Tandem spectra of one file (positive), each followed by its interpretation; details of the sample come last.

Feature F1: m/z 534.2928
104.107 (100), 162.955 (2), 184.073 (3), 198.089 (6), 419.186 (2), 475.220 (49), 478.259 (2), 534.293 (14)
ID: A weak lead: LPC 16:0, C24H50NO7P, [M+K]+. Estimated probability 0.51. It comes off at 7.5 min.
Peak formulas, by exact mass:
  104.107 = C5H14NO+
  475.220 = C21H41KO7P+ (loss of C3H9N)
  534.293 = precursor

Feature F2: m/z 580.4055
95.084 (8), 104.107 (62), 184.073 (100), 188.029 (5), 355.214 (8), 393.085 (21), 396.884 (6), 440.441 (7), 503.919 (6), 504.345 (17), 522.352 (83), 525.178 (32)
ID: Tentative composition C28H59N3O7P+. This scan alone may not settle the call. Estimated probability 0.72. It comes off at 7.6 min.
Peak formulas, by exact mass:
  95.084 = C7H11+
  104.107 = C5H14NO+
  184.073 = C5H15NO4P+

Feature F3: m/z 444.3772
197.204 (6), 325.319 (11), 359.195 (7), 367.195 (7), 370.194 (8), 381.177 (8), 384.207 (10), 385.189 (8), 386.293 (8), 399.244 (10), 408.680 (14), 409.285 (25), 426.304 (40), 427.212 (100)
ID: Tentative composition C24H50N3O4+. This scan alone may not settle the call. Some main peaks are unassigned, so the spectrum may be mixed. It comes off at 9.6 min.

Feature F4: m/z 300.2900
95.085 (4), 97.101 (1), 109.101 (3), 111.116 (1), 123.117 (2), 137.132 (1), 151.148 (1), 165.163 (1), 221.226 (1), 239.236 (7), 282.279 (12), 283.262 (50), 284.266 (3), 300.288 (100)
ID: Ion C18H38NO2+, likely [M+H]+ of C18H37NO2; structure open. Estimated probability 0.74. It comes off at 8.7 min.
Chance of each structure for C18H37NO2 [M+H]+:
  Palmitoylethanolamide, CCCCCCCCCCCCCCCC(=O)NCCO: 19%
  other: 81%
Peak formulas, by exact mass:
  95.085 = C7H11+
  109.101 = C8H13+
  123.117 = C9H15+
  239.236 = C16H31O+ (loss of C2H7NO)
  282.279 = C18H36NO+ (loss of H2O)
  283.262 = C18H35O2+ (loss of NH3)
  300.288 = precursor

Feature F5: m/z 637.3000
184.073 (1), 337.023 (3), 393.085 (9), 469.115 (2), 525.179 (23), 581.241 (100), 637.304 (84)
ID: Candidate ion formulas, none certain: C27H50NaO15+, score 0.66. The first would be C27H50O15 as [M+Na]+. If C27H50NaO15+: main product ions: 581.241 C23H42NaO15+, 525.179 C19H34NaO15+, 393.085 C11H21O15+. It comes off at 8.3 min.

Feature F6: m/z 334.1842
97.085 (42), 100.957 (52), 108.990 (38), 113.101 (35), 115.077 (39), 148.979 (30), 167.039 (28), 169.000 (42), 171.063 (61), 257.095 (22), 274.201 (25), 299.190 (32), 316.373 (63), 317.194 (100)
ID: Composition C15H28NO7+; not identified further. This scan alone may not settle the call. Some main peaks are unassigned, so the spectrum may be mixed. It comes off at 8.8 min.

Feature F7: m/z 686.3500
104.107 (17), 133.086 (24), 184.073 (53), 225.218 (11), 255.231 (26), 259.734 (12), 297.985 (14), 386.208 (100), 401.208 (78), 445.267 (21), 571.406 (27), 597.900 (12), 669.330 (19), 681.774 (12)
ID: Fragments with one fitting formula: 104.107 C5H14NO+. Candidate ion formulas, none certain: C32H57NNaO11S+, score 0.27. It comes off at 8.1 min.

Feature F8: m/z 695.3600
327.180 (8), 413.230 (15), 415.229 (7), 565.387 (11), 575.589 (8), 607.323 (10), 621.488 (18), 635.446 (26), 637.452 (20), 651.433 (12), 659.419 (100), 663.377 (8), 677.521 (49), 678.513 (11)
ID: Tentative composition C36H55O13+. Some main peaks are unassigned, so the spectrum may be mixed. It comes off at 9.5 min.

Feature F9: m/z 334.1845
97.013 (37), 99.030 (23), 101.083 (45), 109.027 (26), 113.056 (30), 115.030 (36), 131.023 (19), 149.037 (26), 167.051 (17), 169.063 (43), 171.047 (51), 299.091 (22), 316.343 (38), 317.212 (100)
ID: No annotation. It comes off at 9.3 min.

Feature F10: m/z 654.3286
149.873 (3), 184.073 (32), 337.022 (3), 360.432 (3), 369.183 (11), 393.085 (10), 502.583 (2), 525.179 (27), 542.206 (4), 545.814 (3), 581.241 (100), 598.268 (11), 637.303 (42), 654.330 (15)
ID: Tentative composition C33H54NO8P2+. Estimated probability 0.58. It comes off at 7.7 min.
Peak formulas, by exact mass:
  184.073 = C5H15NO4P+
  393.085 = C15H23O8P2+
  525.179 = C25H35O8P2+
  581.241 = C29H43O8P2+ (loss of C4H11N)
  598.268 = C29H46NO8P2+ (loss of C4H8)
  637.303 = C33H51O8P2+ (loss of NH3)
  654.330 = precursor

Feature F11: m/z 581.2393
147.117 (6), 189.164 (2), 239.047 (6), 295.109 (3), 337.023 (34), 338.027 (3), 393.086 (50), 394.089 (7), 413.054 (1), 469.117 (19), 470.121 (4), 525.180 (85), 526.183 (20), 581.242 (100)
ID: Fragments with one fitting formula: 147.117 C11H15+. Candidate ion formulas, none certain: C30H37N4O6S+, score 0.08. It comes off at 7.8 min.

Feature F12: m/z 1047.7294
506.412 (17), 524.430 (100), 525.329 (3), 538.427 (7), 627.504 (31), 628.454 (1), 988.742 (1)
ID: Composition C52H109N2O14P2+; not identified further. This scan alone may not settle the call. Some main peaks are unassigned, so the spectrum may be mixed. It comes off at 9.0 min.

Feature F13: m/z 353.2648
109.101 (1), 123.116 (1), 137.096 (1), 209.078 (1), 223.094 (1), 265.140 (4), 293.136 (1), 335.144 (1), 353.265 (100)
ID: Fragments with one fitting formula: 137.096 C9H13O+, 123.116 C9H15+, 109.101 C8H13+. It comes off at 9.5 min.

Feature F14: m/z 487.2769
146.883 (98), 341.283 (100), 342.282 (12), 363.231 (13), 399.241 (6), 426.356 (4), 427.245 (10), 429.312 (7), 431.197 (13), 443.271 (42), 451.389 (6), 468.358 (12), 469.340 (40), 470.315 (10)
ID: Tentative composition C23H45NaO7P+. This scan alone may not settle the call. It comes off at 9.1 min.

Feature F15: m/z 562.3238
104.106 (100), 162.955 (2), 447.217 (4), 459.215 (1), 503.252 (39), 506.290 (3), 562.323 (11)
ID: A weak lead: LPC 18:0, C26H54NO7P, [M+K]+. Estimated probability 0.69. It comes off at 9.0 min.
Peak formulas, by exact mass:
  104.106 = C5H14NO+
  503.252 = C23H45KO7P+ (loss of C3H9N)
  562.323 = precursor

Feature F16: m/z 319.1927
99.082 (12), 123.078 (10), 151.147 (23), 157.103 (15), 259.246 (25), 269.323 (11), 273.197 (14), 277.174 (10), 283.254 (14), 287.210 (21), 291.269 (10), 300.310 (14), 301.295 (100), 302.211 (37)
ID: Tentative composition C15H28NO6+. What was isolated is the M+1 isotope of that ion. It comes off at 8.2 min.

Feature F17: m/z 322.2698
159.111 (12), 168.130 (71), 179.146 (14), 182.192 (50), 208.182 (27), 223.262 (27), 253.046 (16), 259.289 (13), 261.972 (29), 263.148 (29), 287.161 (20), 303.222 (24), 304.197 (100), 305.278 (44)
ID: Composition C18H37NNaO2+; not identified further. Another ion of the same compound would help confirm this. Some main peaks are unassigned, so the spectrum may be mixed. It comes off at 8.8 min.

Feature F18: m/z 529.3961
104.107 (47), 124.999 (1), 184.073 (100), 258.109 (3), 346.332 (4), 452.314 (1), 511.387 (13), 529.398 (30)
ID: Mass differences fit H2O to 511.387. Candidate ion formulas, none certain: C32H53N2O4+, score 0.90. The first would be C32H52N2O4 as [M+H]+. If C32H53N2O4+: main product ions: 511.387 C32H51N2O3+, 104.107 C5H14NO+. It comes off at 7.5 min.

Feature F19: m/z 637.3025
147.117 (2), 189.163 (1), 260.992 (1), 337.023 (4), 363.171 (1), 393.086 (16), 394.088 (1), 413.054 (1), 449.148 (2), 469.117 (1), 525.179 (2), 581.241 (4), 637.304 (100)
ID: Mass differences fit C4H8 to 581.241. Fragments with one fitting formula: 147.117 C11H15+. It comes off at 9.5 min.

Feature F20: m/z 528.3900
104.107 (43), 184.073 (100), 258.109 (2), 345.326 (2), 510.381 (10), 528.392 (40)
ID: Fragments with one fitting formula: 104.107 C5H14NO+. Candidate ion formulas, none certain: C28H55N3O4P+, score 0.08. It comes off at 7.6 min.

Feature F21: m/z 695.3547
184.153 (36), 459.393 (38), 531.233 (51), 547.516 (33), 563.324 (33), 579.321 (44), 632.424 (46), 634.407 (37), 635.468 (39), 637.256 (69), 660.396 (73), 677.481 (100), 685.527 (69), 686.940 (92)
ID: Tentative composition C35H57N2O8P2+. Another ion of the same compound would help confirm this. Some main peaks are unassigned, so the spectrum may be mixed. It comes off at 7.9 min.

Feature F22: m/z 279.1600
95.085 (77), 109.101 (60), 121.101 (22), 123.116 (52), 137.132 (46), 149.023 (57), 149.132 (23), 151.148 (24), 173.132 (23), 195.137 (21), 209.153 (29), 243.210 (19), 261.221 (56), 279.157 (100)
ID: Fragments with one fitting formula: 173.132 C13H17+, 151.148 C11H19+, 149.132 C11H17+, 137.132 C10H17+, 123.116 C9H15+, 121.101 C9H13+, 109.101 C8H13+, 95.085 C7H11+. It comes off at 8.3 min.

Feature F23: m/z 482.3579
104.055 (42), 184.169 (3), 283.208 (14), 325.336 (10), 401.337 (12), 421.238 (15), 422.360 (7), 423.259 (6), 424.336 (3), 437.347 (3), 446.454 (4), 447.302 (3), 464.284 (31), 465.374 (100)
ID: Tentative composition C24H53NO6P+. This scan alone may not settle the call. Some main peaks are unassigned, so the spectrum may be mixed. It comes off at 8.2 min.

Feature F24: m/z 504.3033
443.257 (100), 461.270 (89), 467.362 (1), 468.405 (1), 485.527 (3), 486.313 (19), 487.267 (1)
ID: Composition C23H48NNaO7P+; not identified further. This scan alone may not settle the call. Some main peaks are unassigned, so the spectrum may be mixed. It comes off at 9.3 min.

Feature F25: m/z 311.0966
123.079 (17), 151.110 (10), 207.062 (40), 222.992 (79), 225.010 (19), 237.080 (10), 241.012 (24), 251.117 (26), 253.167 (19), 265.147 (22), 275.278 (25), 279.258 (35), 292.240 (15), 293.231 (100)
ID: Reads as siloxane background ion. This scan alone may not settle the call. Estimated probability 0.93. It comes off at 8.2 min.

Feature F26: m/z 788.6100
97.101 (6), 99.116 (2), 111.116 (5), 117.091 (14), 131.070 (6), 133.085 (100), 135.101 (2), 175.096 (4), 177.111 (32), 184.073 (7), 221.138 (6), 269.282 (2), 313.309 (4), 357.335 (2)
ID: Fragments with one fitting formula: 133.085 C6H13O3+, 131.070 C6H11O3+, 117.091 C6H13O2+, 111.116 C8H15+, 97.101 C7H13+. It comes off at 9.6 min.

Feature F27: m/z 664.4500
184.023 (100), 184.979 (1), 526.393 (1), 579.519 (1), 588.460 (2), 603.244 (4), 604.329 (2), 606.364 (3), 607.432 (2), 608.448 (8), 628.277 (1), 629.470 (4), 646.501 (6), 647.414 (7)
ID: Tentative composition C34H67NO9P+. This scan alone may not settle the call. Estimated probability 0.70. It comes off at 9.2 min.
Peak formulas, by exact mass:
  184.023 = C7H6NO5+

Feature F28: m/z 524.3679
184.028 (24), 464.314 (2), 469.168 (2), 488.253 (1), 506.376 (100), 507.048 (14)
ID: Tentative composition C26H55NO7P+. Some main peaks are unassigned, so the spectrum may be mixed. It comes off at 9.4 min.

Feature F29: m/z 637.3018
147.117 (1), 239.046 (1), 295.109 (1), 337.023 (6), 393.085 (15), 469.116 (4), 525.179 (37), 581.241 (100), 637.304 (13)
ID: Tentative composition C33H51O8P2+. Another ion of the same compound would help confirm this. Estimated probability 0.70. It comes off at 7.8 min.
Peak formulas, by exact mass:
  337.023 = C11H15O8P2+
  393.085 = C15H23O8P2+
  469.116 = C21H27O8P2+
  525.179 = C25H35O8P2+
  581.241 = C29H43O8P2+ (loss of C4H8)
  637.304 = precursor

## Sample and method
Organism: Homo sapiens
MS platform: LTQ Velos ETD
This injection: clinical group: undiagnosed disease network participant (proband or relative); material: blood plasma; method: LC-MS/MS lipidomics, positive mode
Title: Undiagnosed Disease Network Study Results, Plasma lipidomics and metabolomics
